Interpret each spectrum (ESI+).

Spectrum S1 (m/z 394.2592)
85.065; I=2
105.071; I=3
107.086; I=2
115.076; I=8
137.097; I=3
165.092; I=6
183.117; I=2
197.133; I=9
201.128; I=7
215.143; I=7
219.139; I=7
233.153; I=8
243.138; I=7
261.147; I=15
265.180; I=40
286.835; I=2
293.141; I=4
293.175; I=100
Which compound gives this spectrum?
By mass alone: 165.092 C10H13O2+, 115.076 C6H11O2+. It comes off at 7.8 min.

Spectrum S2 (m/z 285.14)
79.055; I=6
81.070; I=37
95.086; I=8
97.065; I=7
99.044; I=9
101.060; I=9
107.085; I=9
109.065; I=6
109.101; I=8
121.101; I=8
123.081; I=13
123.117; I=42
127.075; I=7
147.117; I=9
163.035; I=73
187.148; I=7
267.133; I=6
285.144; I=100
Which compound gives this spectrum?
By mass alone: 147.117 C11H15+, 121.101 C9H13+, 107.085 C8H11+, 95.086 C7H11+, 81.070 C6H9+, 79.055 C6H7+. It comes off at 7.7 min.

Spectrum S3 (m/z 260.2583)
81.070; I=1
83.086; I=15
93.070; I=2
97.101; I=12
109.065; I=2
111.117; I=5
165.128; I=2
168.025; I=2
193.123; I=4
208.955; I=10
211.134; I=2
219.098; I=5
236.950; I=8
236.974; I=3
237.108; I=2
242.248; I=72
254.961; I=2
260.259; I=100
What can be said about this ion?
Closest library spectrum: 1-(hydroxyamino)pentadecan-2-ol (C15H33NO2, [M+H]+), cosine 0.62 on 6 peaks; too weak to name it. It comes off at 7.7 min.

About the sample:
MS platform: Q-Exactive
Run type: medium control
Extract: filtered (DOM)
Material: culture dissolved organic matter
Title: Pseudonitzschia Metabolomes
Tags: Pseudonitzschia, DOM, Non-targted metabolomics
